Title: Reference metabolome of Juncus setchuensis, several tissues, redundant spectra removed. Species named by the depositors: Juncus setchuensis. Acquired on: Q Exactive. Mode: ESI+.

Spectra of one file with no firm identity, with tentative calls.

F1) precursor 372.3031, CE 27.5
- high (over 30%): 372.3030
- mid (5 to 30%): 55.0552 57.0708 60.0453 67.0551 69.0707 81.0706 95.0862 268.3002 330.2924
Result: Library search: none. No confident formula. Losses from the precursor: C2H2O to 330.2924. By mass alone: 95.0862 C7H11+.

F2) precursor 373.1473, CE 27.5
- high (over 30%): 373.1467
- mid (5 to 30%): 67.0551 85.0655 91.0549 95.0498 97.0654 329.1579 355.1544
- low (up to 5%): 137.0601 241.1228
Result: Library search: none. Formula candidates: C21H25O4S+ (score 0.38, explains 65%); C15H26NaO9+ (score 0.16, explains 60%). Losses from the precursor: CO2 to 329.1579. By mass alone: 137.0601 C8H9O2+, 97.0654 C6H9O+, 95.0498 C6H7O+, 91.0549 C7H7+. Possible markers: 91.0549 (benzyl or tropylium).

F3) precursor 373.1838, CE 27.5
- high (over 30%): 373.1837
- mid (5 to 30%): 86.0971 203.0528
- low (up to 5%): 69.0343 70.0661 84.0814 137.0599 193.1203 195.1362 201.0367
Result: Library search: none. No confident formula. Losses from the precursor: C6H12O6 to 193.1203. By mass alone: 137.0599 C8H9O2+, 86.0971 C5H12N+, 84.0814 C5H10N+. Possible markers: 86.0971 (leucine or isoleucine immonium), 84.0814 (lysine or pipecolate immonium).

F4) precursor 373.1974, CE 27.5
- high (over 30%): 84.0451 [C4H6NO+] 84.0815 [C5H10N+] 86.0972 [C5H12N+] 97.0654 [C6H9O+] 126.0917 [C7H12NO+] 130.0866 [C6H12NO2+] 154.0864 [C8H12NO2+] 259.1293 [C11H19N2O5+]
- mid (5 to 30%): 196.0972 [C10H14NO3+] 200.0921 [C9H14NO4+]
Result: Best ion formula, uncertain: C17H29N2O7+. Class: Carboxylic acids and derivatives.

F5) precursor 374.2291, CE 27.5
- high (over 30%): 86.0971 [C5H12N+] 199.1807 [C11H23N2O+]
- mid (5 to 30%): 70.0660 [C4H8N+] 84.0451 [C4H6NO+] 148.0607 [C5H10NO4+] 177.0548 [C10H9O3+] 227.1756 [C12H23N2O2+] 261.1450 [C11H21N2O5+]
- low (up to 5%): 84.0815 145.0285
Result: [M+H]+ of C17H31N3O6; a weak lead is Ile-Ile-Glu, CCC(C)C(N)C(=O)NC(C(=O)NC(CCC(=O)O)C(=O)O)C(C)CC or something close to it.
Structure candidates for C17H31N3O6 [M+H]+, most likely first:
Ile-Ile-Glu, CCC(C)C(N)C(=O)NC(C(=O)NC(CCC(=O)O)C(=O)O)C(C)CC 16%
Leu-Leu-Glu, CC(C)CC(N)C(=O)NC(CC(C)C)C(=O)NC(CCC(=O)O)C(=O)O 10%
Ile-Leu-Glu, CCC(C)C(N)C(=O)NC(CC(C)C)C(=O)NC(CCC(=O)O)C(=O)O 7%
Leu-Ile-Glu, CCC(C)C(NC(=O)C(N)CC(C)C)C(=O)NC(CCC(=O)O)C(=O)O 5%
not listed 62%

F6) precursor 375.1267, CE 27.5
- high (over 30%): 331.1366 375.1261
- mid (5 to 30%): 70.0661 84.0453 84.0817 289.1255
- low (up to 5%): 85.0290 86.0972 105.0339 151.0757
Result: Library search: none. No confident formula. Losses from the precursor: CO2 to 331.1366. By mass alone: 151.0757 C9H11O2+, 85.0290 C4H5O2+.

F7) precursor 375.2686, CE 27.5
- high (over 30%): 81.0706 [C6H9+] 91.0548 [C7H7+] 93.0705 [C7H9+] 95.0861 [C7H11+] 105.0704 [C8H9+] 107.0859 [C8H11+] 119.0859 [C9H11+] 121.1014 [C9H13+] 131.0858 [C10H11+] 145.1013 [C11H13+]
Result: Best ion formula, uncertain: C27H35O+.
Structure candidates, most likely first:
3-hydroxy-10'-apo-alpha-carotenal, CC(C=CC=O)=CC=CC=C(C)C=CC=C(C)C=CC1C(C)=CC(O)CC1(C)C as [M+H-H2O]+ 13%
CC(C=CC=O)=CC=CC=C(C)C=CC=C(C)C=CC1C(C)=CC=CC1(C)C as [M+H]+ (in silico) 9%
not listed 78%

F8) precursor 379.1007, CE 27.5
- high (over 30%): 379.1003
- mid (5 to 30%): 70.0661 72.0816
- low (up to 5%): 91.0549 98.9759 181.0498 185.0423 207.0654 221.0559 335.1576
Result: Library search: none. No confident formula.

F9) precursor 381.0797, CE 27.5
- high (over 30%): 381.0797 [precursor]
- low (up to 5%): 65.9781 201.0158 [C9H6NaO4+] 219.0262 [C9H8NaO5+] 234.0756 308.2269
Result: Ion C15H18NaO10+, likely [M+Na]+ of C15H18O10; structure open.

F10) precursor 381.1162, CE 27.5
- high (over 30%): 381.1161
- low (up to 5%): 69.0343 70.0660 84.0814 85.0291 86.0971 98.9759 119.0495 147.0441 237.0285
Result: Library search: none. No confident formula. By mass alone: 86.0971 C5H12N+, 84.0814 C5H10N+. Possible markers: 86.0971 (leucine or isoleucine immonium), 84.0814 (lysine or pipecolate immonium).

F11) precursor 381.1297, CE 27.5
- high (over 30%): 239.0815 [C14H11N2O2+] 267.0768 [C15H11N2O3+] 285.0871 [C15H13N2O4+] 313.0820 [C16H13N2O5+] 331.0927 [C16H15N2O6+]
- mid (5 to 30%): 215.0817 [C12H11N2O2+] 243.0770 [C13H11N2O3+] 257.0924 [C14H13N2O3+] 339.1193 [C15H19N2O7+] 381.1253
Result: Ion C17H21N2O8+, likely [M+H]+ of C17H20N2O8; structure open.

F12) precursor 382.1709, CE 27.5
- high (over 30%): 69.0343 [C4H5O+] 81.0342 [C5H5O+] 81.0706 [C6H9+] 85.0291 [C4H5O2+] 87.0084 [C3H3O3+] 97.0290 [C5H5O2+] 105.0186 [C3H5O4+] 109.0290 [C6H5O2+] 127.0392 [C6H7O3+] 145.0495 [C6H9O4+]
Result: Ion C15H28NO10+, likely [M+NH4]+ of C15H24O10; structure open.
Structure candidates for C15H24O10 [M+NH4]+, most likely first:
CCCCCC(=O)OC1OC(COC(=O)CC(=O)O)C(O)C(O)C1O (in silico) 20%
not listed 80%

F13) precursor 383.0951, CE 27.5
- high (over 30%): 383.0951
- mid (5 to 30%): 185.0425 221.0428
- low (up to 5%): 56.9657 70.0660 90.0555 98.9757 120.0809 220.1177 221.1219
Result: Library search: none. No confident formula. Losses from the precursor: C6H10O5 to 221.0428. By mass alone: 120.0809 C8H10N+, 90.0555 C3H8NO2+.

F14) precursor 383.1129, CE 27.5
- high (over 30%): 257.0447 [C14H9O5+] 287.0551 [C15H11O6+] 383.1127 [precursor]
- mid (5 to 30%): 153.0185 [C7H5O4+] 258.0526 [C14H10O5+•] 286.0473 [C15H10O6+•]
- low (up to 5%): 97.0654 [C6H9O+] 135.0440 203.0333 229.0494 [C13H9O4+]
Result: Best ion formula, uncertain: C21H19O7+. This spectrum alone may not be enough to confirm it.

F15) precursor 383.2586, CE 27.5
- high (over 30%): 91.0549 [C7H7+] 93.0706 [C7H9+] 105.0705 [C8H9+] 107.0861 [C8H11+] 119.0860 [C9H11+] 121.1015 [C9H13+] 145.1014 [C11H13+] 157.1014 [C12H13+] 221.1538 [C14H21O2+] 383.2585 [precursor]
Result: Ion C25H35O3+, likely [M+H]+ of C25H34O3; structure open. Class: Prenol lipids.
Structure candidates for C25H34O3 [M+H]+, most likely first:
5,6-epoxy-3-hydroxy-5,6-dihydro-12'-apo-beta-caroten-12'-al, CC(C=O)=CC=CC=C(C)C=CC=C(C)C=CC12OC1(C)CC(O)CC2(C)C 25%
CC(C=O)=CC=CC=C(C)C=CC=C(C)C=C=C1C(C)(C)CC(O)CC1(C)O 4%
CC(C=CC=C(C)C=CC1=C(C)C(=O)C(O)CC1(C)C)=CC=CC=C(C)CO (in silico) 3%
not listed 68%

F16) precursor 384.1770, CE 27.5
- high (over 30%): 70.0660 [C4H8N+] 112.0762 [C6H10NO+] 140.0708 [C7H10NO2+]
- mid (5 to 30%): 163.0393 [C9H7O3+]
- low (up to 5%): 85.0292 105.0343 110.0715 157.0975
Result: Ion C17H26N3O7+, likely [M+H]+ of C17H25N3O7; structure open.
Structure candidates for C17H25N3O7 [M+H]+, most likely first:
CC(=O)N1CCCC1C(=O)N1CCCC1C(=O)NC(CCC(=O)O)C(=O)O (in silico) 9%
CC(=O)N1CCCC1C(=O)NC(CCC(=O)O)C(=O)N1CCCC1C(=O)O (in silico) 5%
not listed 86%

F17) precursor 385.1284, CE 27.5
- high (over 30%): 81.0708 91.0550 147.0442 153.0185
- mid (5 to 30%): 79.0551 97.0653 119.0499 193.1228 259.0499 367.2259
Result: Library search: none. No confident formula. By mass alone: 97.0653 C6H9O+.

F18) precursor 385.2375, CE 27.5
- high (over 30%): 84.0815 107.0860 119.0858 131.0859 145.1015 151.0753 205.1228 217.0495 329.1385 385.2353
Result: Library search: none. No confident formula. By mass alone: 145.1015 C11H13+, 131.0859 C10H11+, 119.0858 C9H11+, 107.0860 C8H11+, 84.0815 C5H10N+. Possible markers: 84.0815 (lysine or pipecolate immonium).

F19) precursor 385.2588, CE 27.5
- high (over 30%): 67.0551 [C5H7+] 81.0706 [C6H9+] 93.0706 [C7H9+] 181.1225 [C11H17O2+] 351.2536
- mid (5 to 30%): 91.0550 [C7H7+] 95.0862 [C7H11+] 105.0704 [C8H9+] 109.0654 [C7H9O+] 131.0855 [C10H11+]
Result: Ion C21H37O6+, likely [M+H]+ of C21H36O6; structure open.

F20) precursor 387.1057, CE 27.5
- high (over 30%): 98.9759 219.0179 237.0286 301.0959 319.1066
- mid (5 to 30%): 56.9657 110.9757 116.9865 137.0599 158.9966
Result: Probably not a sample metabolite as such: calcium adduct ion, CaC12H24N2O8Na+.

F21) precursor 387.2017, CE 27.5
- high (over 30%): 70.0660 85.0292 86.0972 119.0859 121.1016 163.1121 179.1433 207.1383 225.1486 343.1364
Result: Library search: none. No confident formula. Losses from the precursor: C6H10O5 to 225.1486, C6H12O6 to 207.1383. By mass alone: 163.1121 C11H15O+, 121.1016 C9H13+, 119.0859 C9H11+.

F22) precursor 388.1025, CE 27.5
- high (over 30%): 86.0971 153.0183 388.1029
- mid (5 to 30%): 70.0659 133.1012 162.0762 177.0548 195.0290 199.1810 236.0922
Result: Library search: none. Formula candidates: C19H18NO8+ (score 0.85, explains 78%). If right, neutral C19H17NO8, [M+H]+. Under C19H18NO8+: main product ions: 236.0922 C12H14NO4+, 195.0290 C9H7O5+, 177.0548 C10H9O3+, 153.0183 C7H5O4+, 133.1012 C10H13+, 70.0659 C4H8N+.

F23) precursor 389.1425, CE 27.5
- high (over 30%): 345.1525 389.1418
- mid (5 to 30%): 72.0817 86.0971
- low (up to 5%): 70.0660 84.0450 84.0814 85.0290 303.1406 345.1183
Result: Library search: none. No confident formula. Losses from the precursor: CO2 to 345.1525. By mass alone: 85.0290 C4H5O2+, 84.0814 C5H10N+, 84.0450 C4H6NO+.

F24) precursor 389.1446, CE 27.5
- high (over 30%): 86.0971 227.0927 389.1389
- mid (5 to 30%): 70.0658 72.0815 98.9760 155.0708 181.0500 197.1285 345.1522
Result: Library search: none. No confident formula. Losses from the precursor: C6H10O5 to 227.0927. By mass alone: 155.0708 C8H11O3+.

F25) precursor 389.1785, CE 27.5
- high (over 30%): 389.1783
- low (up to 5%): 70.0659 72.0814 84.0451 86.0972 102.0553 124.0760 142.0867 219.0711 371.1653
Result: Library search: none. No confident formula. By mass alone: 142.0867 C7H12NO2+, 124.0760 C7H10NO+, 102.0553 C4H8NO2+, 84.0451 C4H6NO+, 72.0814 C4H10N+. Possible markers: 84.0451 (glutamate or glutamine fragment).

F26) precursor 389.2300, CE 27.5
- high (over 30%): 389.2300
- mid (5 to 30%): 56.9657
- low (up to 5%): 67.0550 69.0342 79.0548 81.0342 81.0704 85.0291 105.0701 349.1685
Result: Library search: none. No confident formula. By mass alone: 105.0701 C8H9+, 85.0291 C4H5O2+, 81.0704 C6H9+, 79.0548 C6H7+.

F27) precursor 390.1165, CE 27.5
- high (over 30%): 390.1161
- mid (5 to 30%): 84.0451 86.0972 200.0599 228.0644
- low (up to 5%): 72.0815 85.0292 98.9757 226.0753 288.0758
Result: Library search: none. No confident formula. Losses from the precursor: C6H10O5 to 228.0644.

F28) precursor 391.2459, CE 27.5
- high (over 30%): 391.2459 [precursor]
- low (up to 5%): 56.9656 67.0551 [C5H7+] 73.0292 [C3H5O2+] 91.0550 [C7H7+] 149.0235 [C8H5O3+] 285.1014 286.1056 350.1727 368.1827
Result: Ion C21H36NaO5+, likely [M+Na]+ of C21H36O5; structure open.

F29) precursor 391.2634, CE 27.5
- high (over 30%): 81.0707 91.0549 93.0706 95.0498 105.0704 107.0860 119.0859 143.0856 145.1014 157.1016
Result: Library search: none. No confident formula. By mass alone: 157.1016 C12H13+, 145.1014 C11H13+, 143.0856 C11H11+, 119.0859 C9H11+, 107.0860 C8H11+, 105.0704 C8H9+, 95.0498 C6H7O+, 93.0706 C7H9+, 91.0549 C7H7+. Possible markers: 91.0549 (benzyl or tropylium).

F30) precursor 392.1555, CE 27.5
- high (over 30%): 85.0291 [C4H5O2+] 97.0289 [C5H5O2+] 99.0445 [C5H7O2+] 103.0395 [C4H7O3+] 127.0393 [C6H7O3+] 145.0499 [C6H9O4+]
- mid (5 to 30%): 69.0343 [C4H5O+] 81.0342 [C5H5O+] 86.0607 109.0287 [C6H5O2+]
Result: Ion C16H26NO10+, likely [M+NH4]+ of C16H22O10; structure open.

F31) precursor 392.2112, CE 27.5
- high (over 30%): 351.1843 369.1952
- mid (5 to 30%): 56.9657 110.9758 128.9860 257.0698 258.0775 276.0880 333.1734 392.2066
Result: Probably not a sample metabolite as such: calcium adduct ion, CaC17H37N2O3Cl+.

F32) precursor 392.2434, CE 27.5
- high (over 30%): 74.0245 [C2H4NO2+] 88.0400 [C3H6NO2+] 134.0451 [C4H8NO4+]
- mid (5 to 30%): 91.0549 [C7H7+] 105.0705 [C8H9+] 116.0348 [C4H6NO3+] 133.1014 [C10H13+] 147.1172 [C11H15+] 259.2058 [C18H27O+] 392.2439 [precursor]
Result: Ion C22H34NO5+, likely [M+H]+ of C22H33NO5; structure open. Class: Carboxylic acids and derivatives.

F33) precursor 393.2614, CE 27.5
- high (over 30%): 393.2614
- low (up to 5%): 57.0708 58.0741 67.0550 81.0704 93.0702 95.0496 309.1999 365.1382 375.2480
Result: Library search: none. No confident formula. By mass alone: 95.0496 C6H7O+, 93.0702 C7H9+, 81.0704 C6H9+.

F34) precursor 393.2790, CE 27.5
- high (over 30%): 81.0706 [C6H9+] 91.0549 [C7H7+] 93.0705 [C7H9+] 95.0497 [C6H7O+] 95.0862 [C7H11+] 105.0704 [C8H9+] 107.0859 [C8H11+] 119.0859 [C9H11+] 133.1014 [C10H13+] 145.1014 [C11H13+]
Result: Ion C27H37O2+, likely [M+H]+ of C27H36O2; structure open. Class: Prenol lipids.
Structure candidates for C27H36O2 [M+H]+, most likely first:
3-hydroxy-10'-apo-alpha-carotenal, CC(C=CC=O)=CC=CC=C(C)C=CC=C(C)C=CC1C(C)=CC(O)CC1(C)C 37%
not listed 63%
